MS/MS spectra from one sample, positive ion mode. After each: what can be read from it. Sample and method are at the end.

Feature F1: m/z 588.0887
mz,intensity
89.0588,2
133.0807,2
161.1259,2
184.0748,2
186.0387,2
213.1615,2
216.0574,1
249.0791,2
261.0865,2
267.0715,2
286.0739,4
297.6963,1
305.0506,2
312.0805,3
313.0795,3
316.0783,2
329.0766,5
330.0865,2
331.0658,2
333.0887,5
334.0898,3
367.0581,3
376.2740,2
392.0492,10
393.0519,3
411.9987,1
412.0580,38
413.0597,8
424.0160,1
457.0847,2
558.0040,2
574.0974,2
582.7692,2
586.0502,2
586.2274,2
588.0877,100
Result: [M+H]+ of C23H20F3N3O10S; probably celecoxib glucuronide, NS(=O)(=O)c1ccc(-n2nc(C(F)(F)F)cc2-c2ccc(C(=O)OC3OC(C(=O)O)C(O)C(O)C3O)cc2)cc1 or a near isomer. Estimated probability 0.71. Elutes at 4.1 min.
Peak assignments: m/z 89.0588 C4H9O2+ | m/z 133.0807 C7H11F2+ | m/z 588.0877 C23H21F3N3O10S+ precursor
Possible structures for C23H20F3N3O10S [M+H]+ (probability): 71% celecoxib glucuronide, NS(=O)(=O)c1ccc(-n2nc(C(F)(F)F)cc2-c2ccc(C(=O)OC3OC(C(=O)O)C(O)C(O)C3O)cc2)cc1 | 29% not listed

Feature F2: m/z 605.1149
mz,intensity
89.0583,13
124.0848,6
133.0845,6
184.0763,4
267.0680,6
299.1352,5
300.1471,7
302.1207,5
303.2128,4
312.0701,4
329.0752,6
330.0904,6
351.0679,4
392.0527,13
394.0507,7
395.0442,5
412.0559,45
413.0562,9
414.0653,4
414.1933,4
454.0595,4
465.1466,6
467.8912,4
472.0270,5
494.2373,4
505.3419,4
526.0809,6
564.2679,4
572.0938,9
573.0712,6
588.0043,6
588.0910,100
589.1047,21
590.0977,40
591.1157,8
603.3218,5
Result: Best ion formula, uncertain: C23H24F3N4O10S+. Elutes at 4.2 min.

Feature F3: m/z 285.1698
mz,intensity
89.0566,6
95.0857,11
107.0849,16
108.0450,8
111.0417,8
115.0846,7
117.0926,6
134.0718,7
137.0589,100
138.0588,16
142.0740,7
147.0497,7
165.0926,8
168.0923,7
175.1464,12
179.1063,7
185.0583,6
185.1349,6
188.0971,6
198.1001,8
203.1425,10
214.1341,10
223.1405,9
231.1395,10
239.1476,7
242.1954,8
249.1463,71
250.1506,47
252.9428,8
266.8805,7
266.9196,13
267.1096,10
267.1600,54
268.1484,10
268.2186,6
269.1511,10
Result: [M+H]+ of C15H24O5; best candidate, uncertain: Dihydroartemisinin, CC1CCC2C(C)C(O)OC3OC4(C)CCC1C32OO4. Estimated probability 0.58. Elutes at 4.2 min.
Peak assignments: m/z 95.0857 C7H11+ | m/z 107.0849 C8H11+ | m/z 137.0589 C8H9O2+ | m/z 175.1464 C13H19+ | m/z 179.1063 C11H15O2+ | m/z 203.1425 C14H19O+ (CH6O4 lost) | m/z 249.1463 C15H21O3+ (2 H2O lost)
Possible structures for C15H24O5 [M+H]+ (probability): 58% Dihydroartemisinin, CC1CCC2C(C)C(O)OC3OC4(C)CCC1C32OO4 | 6% CC1C(=O)OC2C1CCC(C)(O)C1CCC(C)(O1)C2O | 3% CC(C)C1C2OC(=O)C1C1(O)CCC(C)(O)C1(C)C2O | 33% not listed

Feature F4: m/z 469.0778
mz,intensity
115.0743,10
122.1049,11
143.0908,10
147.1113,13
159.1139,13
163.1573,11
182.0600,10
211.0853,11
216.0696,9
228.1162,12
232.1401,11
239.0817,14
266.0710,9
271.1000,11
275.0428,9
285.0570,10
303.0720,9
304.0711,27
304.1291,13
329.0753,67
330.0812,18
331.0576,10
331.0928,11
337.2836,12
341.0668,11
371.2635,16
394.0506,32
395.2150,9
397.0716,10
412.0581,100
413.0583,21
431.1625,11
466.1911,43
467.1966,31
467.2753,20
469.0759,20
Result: Small ions: 147.1113 C6H15N2O2+. Elutes at 4.3 min.

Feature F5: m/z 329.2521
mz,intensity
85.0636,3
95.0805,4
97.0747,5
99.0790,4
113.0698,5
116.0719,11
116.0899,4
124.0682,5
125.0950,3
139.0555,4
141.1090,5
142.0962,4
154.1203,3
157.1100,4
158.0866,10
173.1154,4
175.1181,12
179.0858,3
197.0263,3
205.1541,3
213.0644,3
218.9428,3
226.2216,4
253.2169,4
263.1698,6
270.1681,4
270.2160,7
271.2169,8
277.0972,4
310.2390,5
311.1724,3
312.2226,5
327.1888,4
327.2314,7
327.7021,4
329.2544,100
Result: Small ions: 142.0962 C6H12N3O+, 113.0698 C5H9N2O+, 97.0747 C5H9N2+. Elutes at 4.3 min.

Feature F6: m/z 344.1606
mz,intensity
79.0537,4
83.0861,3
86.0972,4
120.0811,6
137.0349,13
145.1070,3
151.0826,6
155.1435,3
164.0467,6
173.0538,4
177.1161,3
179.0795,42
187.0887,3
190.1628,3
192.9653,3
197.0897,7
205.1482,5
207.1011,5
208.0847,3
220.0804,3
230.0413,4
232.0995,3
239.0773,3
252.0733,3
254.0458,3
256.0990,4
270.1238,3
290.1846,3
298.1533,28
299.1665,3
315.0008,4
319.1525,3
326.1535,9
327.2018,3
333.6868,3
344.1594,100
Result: Ion C18H22N3O4+, likely [M+H]+ of C18H21N3O4; structure open. Estimated probability 0.80. Elutes at 4.4 min.
Peak assignments: m/z 79.0537 C6H7+ | m/z 164.0467 C9H8O3+• | m/z 173.0538 C6H9N2O4+ | m/z 179.0795 C9H11N2O2+ | m/z 207.1011 C12H15O3+ | m/z 208.0847 C13H10N3+ | m/z 256.0990 C18H12N2+• | m/z 298.1533 C17H20N3O2+ (CH2O2 lost) | m/z 344.1594 C18H22N3O4+ precursor

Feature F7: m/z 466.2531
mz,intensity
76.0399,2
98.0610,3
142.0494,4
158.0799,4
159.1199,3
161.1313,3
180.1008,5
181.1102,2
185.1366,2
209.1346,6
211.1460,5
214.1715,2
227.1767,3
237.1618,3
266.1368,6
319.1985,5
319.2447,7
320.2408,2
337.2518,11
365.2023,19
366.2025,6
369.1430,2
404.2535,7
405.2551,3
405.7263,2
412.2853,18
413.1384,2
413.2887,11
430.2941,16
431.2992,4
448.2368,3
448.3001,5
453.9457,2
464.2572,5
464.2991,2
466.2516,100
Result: Small ions: 161.1313 C12H17+, 142.0494 C6H8NO3+. Elutes at 4.4 min.

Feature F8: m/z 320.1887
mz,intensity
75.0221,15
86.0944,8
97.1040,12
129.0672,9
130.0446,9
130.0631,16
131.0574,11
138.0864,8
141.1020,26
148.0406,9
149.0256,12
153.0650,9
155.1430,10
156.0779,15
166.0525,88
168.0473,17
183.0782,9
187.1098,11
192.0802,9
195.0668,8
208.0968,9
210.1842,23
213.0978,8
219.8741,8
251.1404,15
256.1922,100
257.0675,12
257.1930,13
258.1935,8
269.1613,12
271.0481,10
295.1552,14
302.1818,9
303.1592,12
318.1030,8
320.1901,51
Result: Not annotated. Elutes at 4.5 min.

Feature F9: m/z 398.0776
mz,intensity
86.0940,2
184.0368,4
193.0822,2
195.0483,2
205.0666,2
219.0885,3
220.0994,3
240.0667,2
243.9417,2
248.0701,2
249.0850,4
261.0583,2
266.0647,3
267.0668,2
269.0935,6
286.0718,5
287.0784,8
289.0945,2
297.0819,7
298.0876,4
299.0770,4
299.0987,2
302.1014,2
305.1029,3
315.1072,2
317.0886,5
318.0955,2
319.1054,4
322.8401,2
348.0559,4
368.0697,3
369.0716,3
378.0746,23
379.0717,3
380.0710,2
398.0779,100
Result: Composition C17H15F3N3O3S+; not identified further. Likely class: Azoles. Estimated probability 0.97. Elutes at 4.6 min.
Peak assignments: m/z 195.0483 C7H12FO3S+ | m/z 219.0885 C12H13NO3+• | m/z 220.0994 C12H13FN2O+• | m/z 240.0667 C11H14NO3S+ | m/z 249.0850 C13H14FN2S+ | m/z 269.0935 C15H12FN3O+• | m/z 287.0784 C16H10F3N2+ | m/z 299.0770 C17H10F3N2+ (H5NO3S lost) | m/z 299.0987 C14H14F3N2O2+ (C3HNOS lost) | m/z 318.0955 C17H13F3N2O+• | m/z 348.0559 C16H9F3N3O3+ (CH6S lost) | m/z 369.0716 C16H14F3N3O2S+• | m/z 398.0779 C17H15F3N3O3S+ precursor

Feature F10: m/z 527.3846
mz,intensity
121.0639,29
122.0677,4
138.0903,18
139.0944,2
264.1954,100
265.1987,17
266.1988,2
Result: [2M+H]+ of C16H25NO2; best candidate, uncertain: N-[2-(4-hydroxyphenyl)ethyl]octanamide, CCCCCCCC(=O)NCCc1ccc(O)cc1. Another ion of the same compound would help confirm this. Estimated probability 0.64. Elutes at 4.9 min.
Peak assignments: m/z 121.0639 C8H9O+ | m/z 138.0903 C8H12NO+ | m/z 264.1954 C16H26NO2+

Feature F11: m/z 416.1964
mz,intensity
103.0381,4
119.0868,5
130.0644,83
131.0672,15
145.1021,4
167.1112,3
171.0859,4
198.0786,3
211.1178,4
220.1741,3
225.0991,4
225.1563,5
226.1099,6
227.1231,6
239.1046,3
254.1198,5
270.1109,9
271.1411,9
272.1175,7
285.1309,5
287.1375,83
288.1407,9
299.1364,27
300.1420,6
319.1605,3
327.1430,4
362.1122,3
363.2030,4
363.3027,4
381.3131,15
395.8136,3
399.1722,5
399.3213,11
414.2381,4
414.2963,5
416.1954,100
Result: Best ion formula, uncertain: C25H26N3O3+. Estimated probability 0.80. Elutes at 5.0 min.
Peak assignments: m/z 103.0381 C4H7O3+ | m/z 130.0644 C9H8N+ | m/z 270.1109 C16H16NO3+ | m/z 272.1175 C18H14N3+ | m/z 287.1375 C16H19N2O3+ | m/z 299.1364 C17H19N2O3+ | m/z 416.1954 C25H26N3O3+ precursor

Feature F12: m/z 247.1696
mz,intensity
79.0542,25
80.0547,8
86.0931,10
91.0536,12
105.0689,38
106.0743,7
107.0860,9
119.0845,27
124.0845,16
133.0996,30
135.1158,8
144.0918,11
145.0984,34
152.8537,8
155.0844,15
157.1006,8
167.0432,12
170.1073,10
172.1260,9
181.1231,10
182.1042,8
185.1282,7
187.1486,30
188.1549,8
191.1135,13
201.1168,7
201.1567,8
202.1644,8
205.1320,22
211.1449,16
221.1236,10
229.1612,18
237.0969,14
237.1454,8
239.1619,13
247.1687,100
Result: Best ion formula, uncertain: C16H23O2+. Elutes at 5.0 min.

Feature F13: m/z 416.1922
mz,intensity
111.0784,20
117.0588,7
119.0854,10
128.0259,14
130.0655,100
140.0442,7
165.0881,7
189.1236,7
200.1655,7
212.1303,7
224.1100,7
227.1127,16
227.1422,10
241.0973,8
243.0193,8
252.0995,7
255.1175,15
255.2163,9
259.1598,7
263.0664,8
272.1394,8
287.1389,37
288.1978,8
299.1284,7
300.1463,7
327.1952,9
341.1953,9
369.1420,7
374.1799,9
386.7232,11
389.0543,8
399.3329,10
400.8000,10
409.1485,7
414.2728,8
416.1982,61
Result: Small ions: 140.0442 C5H6N3O2+, 119.0854 C9H11+. Elutes at 5.0 min.

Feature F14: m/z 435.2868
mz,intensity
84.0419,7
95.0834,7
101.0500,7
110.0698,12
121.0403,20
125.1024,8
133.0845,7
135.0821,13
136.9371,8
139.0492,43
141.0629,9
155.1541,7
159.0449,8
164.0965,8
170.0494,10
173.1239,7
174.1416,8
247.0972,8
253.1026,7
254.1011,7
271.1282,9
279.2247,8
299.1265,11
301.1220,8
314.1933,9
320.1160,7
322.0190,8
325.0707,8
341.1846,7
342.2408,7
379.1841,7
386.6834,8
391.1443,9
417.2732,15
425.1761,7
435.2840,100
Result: Best ion formula, uncertain: C27H40NaO3+. Another ion of the same compound would help confirm this. Elutes at 5.0 min.

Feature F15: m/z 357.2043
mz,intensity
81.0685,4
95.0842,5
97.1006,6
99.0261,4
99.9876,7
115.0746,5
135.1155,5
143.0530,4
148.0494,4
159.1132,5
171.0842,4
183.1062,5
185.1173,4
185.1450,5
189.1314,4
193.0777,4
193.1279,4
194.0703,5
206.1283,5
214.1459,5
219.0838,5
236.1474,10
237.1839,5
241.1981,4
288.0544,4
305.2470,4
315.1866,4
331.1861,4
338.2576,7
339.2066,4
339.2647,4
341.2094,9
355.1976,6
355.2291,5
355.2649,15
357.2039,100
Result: Small ions: 135.1155 C10H15+, 115.0746 C6H11O2+, 97.1006 C7H13+, 95.0842 C7H11+. Elutes at 5.3 min.

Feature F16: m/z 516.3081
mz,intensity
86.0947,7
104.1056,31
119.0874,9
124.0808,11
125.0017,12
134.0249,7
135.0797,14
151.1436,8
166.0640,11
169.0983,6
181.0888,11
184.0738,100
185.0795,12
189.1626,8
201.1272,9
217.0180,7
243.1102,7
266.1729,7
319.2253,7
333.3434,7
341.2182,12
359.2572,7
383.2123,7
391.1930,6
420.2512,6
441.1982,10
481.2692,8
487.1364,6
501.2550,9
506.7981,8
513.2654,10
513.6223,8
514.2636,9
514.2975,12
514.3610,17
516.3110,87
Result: Tentative formulas, best first: C26H47NO7P+ 0.33. Small ions: 135.0797 C9H11O+, 104.1056 C5H14NO+. Often a marker: 104.1056 (choline); isomers are possible. Elutes at 5.3 min.

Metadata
Sample origin: Homo sapiens
Mass spectrometer: maXis
Study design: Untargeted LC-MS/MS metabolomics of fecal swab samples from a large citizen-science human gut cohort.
Clinical group: unhealthy (not otherwise specified)
Extract: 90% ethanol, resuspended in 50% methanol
Material: feces
Study: AmericanGut3K dataset
Accession: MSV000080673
